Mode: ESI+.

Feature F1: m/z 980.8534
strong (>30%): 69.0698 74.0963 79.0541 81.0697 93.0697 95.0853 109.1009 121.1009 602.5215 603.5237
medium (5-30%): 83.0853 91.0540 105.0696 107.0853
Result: Ion formula probably C63H112NO6+. Likely class: Glycerolipids. The selected precursor is its M+2 isotope peak. Energy setting: 27.5.

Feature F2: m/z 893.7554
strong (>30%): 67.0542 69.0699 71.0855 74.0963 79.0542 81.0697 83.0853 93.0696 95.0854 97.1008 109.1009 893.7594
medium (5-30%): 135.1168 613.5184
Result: Ion formula probably C56H102NaO6+. Energy setting: 27.5.
Fragment ions: 67.0542 C5H7+; 69.0699 C5H9+; 71.0855 C5H11+; 79.0542 C6H7+; 81.0697 C6H9+; 83.0853 C6H11+; 93.0696 C7H9+; 95.0854 C7H11+; 97.1008 C7H13+; 109.1009 C8H13+; 135.1168 C10H15+; 613.5184 C40H69O4+; 893.7594 precursor

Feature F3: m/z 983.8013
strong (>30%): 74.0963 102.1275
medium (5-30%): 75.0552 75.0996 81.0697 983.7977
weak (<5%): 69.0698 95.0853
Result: Ion formula C63H108NaO6+; adduct and structure open. This ion alone may not settle the call. Much of the strong signal is not assigned to this ion. Energy setting: 27.5.

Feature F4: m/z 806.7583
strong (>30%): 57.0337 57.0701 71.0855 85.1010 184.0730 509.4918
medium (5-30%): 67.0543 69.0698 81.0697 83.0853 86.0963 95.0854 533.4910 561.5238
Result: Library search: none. No confident formula. Low-mass fragments fit 95.0854 C7H11+, 86.0963 C5H12N+, 85.1010 C6H13+, 83.0853 C6H11+, 81.0697 C6H9+, 71.0855 C5H11+, 69.0698 C5H9+, 67.0543 C5H7+, 57.0701 C4H9+, 57.0337 C3H5O+. Energy setting: 27.5.

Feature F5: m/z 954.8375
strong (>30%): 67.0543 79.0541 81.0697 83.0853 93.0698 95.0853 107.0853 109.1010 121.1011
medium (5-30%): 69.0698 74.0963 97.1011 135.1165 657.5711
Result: Ion formula C61H110NO6+; adduct and structure open. Likely class: Glycerolipids. The selected precursor is its M+2 isotope peak. Energy setting: 27.5.

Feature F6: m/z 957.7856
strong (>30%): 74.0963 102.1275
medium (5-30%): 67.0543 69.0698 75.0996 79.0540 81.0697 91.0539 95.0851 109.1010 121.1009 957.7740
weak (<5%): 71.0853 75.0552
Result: Ion formula probably C61H106NaO6+. Much of the strong signal is not assigned to this ion. Energy setting: 27.5.

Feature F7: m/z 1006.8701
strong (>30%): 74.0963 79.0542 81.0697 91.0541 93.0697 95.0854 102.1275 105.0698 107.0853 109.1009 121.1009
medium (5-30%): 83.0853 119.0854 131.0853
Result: Ion formula C65H114NO6+; adduct and structure open. Likely class: Glycerolipids. The selected precursor is its M+2 isotope peak. Energy setting: 27.5.

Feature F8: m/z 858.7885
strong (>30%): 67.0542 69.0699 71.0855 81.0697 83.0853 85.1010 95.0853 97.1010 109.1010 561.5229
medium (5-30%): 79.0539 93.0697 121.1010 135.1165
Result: Ion formula probably C55H104NO5+. Energy setting: 27.5.
Fragment ions: 67.0542 C5H7+; 69.0699 C5H9+; 71.0855 C5H11+; 79.0539 C6H7+; 81.0697 C6H9+; 83.0853 C6H11+; 85.1010 C6H13+; 93.0697 C7H9+; 95.0853 C7H11+; 97.1010 C7H13+; 109.1010 C8H13+; 121.1010 C9H13+; 135.1165 C10H15+; 561.5229 C37H69O3+

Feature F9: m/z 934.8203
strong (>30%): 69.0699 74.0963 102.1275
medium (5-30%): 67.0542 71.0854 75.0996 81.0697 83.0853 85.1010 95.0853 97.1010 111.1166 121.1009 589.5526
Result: Ion formula probably C61H108NO5+. Energy setting: 27.5.
Fragment ions: 67.0542 C5H7+; 69.0699 C5H9+; 71.0854 C5H11+; 81.0697 C6H9+; 83.0853 C6H11+; 85.1010 C6H13+; 95.0853 C7H11+; 97.1010 C7H13+; 111.1166 C8H15+; 121.1009 C9H13+; 589.5526 C39H73O3+

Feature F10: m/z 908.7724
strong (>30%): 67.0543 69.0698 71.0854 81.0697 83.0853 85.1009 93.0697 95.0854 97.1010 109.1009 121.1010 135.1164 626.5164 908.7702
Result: Ion formula probably C57H104NaO6+. Energy setting: 27.5.

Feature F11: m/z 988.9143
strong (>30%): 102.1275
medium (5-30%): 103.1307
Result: Ion formula probably C63H120NO6+. The selected precursor is its M+2 isotope peak. Energy setting: 27.5.

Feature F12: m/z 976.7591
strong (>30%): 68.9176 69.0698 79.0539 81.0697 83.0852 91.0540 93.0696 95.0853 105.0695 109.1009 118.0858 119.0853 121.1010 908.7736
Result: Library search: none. No confident formula. Low-mass fragments fit 121.1010 C9H13+, 119.0853 C9H11+, 118.0858 C5H12NO2+, 109.1009 C8H13+, 105.0695 C8H9+, 95.0853 C7H11+, 93.0696 C7H9+, 91.0540 C7H7+, 83.0852 C6H11+, 81.0697 C6H9+, 79.0539 C6H7+, 69.0698 C5H9+. Energy setting: 27.5.

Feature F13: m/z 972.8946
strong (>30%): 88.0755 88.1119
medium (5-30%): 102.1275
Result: Ion formula probably C62H118NO6+. Energy setting: 27.5.

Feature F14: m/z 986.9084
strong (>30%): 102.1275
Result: Ion formula probably C63H120NO6+. Likely class: Glycerolipids. Energy setting: 27.5.

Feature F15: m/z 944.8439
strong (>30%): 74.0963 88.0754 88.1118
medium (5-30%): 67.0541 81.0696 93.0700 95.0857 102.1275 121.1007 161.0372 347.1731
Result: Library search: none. No confident formula. Low-mass fragments fit 121.1007 C9H13+, 102.1275 C6H16N+, 95.0857 C7H11+, 93.0700 C7H9+, 88.1118 C5H14N+, 88.0754 C4H10NO+, 81.0696 C6H9+, 74.0963 C4H12N+, 67.0541 C5H7+. Energy setting: 27.5.

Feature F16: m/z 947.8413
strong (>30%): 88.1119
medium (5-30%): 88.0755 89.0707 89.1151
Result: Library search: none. No confident formula. Low-mass fragments fit 89.0707 C3H9N2O+, 88.1119 C5H14N+, 88.0755 C4H10NO+. Energy setting: 27.5.

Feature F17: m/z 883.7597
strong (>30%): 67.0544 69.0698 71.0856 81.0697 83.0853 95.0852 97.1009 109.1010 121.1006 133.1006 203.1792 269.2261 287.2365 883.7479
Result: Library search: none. No confident formula. Low-mass fragments fit 133.1006 C10H13+, 121.1006 C9H13+, 109.1010 C8H13+, 97.1009 C7H13+, 95.0852 C7H11+, 83.0853 C6H11+, 81.0697 C6H9+, 71.0856 C5H11+, 69.0698 C5H9+, 67.0544 C5H7+. Energy setting: 27.5.

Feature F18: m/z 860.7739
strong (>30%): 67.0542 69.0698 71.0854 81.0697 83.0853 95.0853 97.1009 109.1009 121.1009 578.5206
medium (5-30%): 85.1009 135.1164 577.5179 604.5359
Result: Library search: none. No confident formula. Low-mass fragments fit 135.1164 C10H15+, 121.1009 C9H13+, 109.1009 C8H13+, 97.1009 C7H13+, 95.0853 C7H11+, 85.1009 C6H13+, 83.0853 C6H11+, 81.0697 C6H9+, 71.0854 C5H11+, 69.0698 C5H9+, 67.0542 C5H7+. Energy setting: 27.5.

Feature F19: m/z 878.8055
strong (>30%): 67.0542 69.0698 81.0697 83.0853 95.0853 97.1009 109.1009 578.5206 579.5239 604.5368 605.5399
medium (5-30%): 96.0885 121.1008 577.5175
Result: Ion formula probably C55H106NO6+. Likely class: Glycerolipids. The selected precursor is its M+2 isotope peak. Energy setting: 27.5.

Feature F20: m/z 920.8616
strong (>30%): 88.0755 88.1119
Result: Ion formula probably C58H114NO6+. A better scan would help confirm this. Energy setting: 27.5.

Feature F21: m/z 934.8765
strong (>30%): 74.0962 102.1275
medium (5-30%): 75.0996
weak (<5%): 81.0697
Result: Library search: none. No confident formula. Low-mass fragments fit 102.1275 C6H16N+, 74.0962 C4H12N+. Energy setting: 27.5.

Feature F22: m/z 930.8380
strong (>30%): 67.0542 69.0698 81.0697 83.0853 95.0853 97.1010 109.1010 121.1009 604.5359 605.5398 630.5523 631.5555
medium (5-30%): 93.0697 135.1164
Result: Ion formula probably C59H110NO6+. Energy setting: 27.5.

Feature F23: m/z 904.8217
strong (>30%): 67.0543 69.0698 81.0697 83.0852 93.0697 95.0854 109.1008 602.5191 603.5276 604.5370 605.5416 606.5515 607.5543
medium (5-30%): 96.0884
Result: Ion formula probably C57H108NO6+. Energy setting: 27.5.

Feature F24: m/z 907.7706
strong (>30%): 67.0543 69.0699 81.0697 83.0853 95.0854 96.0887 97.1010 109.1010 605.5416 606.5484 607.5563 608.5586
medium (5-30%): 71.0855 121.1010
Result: Ion formula C57H104NaO6+; adduct and structure open. This ion alone may not settle the call. Energy setting: 27.5.

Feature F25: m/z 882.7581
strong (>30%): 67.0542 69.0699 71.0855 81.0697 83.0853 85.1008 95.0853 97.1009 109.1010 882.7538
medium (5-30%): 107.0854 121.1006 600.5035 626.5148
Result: Ion formula probably C55H102NaO6+. Energy setting: 27.5.

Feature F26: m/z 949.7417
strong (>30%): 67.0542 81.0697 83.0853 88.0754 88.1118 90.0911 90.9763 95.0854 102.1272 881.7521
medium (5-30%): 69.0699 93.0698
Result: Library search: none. No confident formula. Low-mass fragments fit 102.1272 C6H16N+, 95.0854 C7H11+, 93.0698 C7H9+, 90.0911 C4H12NO+, 88.1118 C5H14N+, 88.0754 C4H10NO+, 83.0853 C6H11+, 81.0697 C6H9+, 69.0699 C5H9+, 67.0542 C5H7+. Energy setting: 27.5.

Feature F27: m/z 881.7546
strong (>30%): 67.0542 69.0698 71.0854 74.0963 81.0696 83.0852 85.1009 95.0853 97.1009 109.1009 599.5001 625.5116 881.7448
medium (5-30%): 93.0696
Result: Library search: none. No confident formula. Low-mass fragments fit 109.1009 C8H13+, 97.1009 C7H13+, 95.0853 C7H11+, 93.0696 C7H9+, 85.1009 C6H13+, 83.0852 C6H11+, 81.0696 C6H9+, 74.0963 C4H12N+, 71.0854 C5H11+, 69.0698 C5H9+, 67.0542 C5H7+. Energy setting: 27.5.

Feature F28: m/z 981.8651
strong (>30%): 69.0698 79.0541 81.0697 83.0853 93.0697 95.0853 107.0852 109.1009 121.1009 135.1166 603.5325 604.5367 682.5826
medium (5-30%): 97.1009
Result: Ion formula probably C63H114NO6+. Energy setting: 27.5.

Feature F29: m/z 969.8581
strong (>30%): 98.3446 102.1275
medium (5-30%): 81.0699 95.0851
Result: Ion formula probably C61H113N2O6+. This ion alone may not settle the call. Energy setting: 27.5.
Fragment ions: 81.0699 C6H9+; 95.0851 C7H11+; 102.1275 C6H16N+
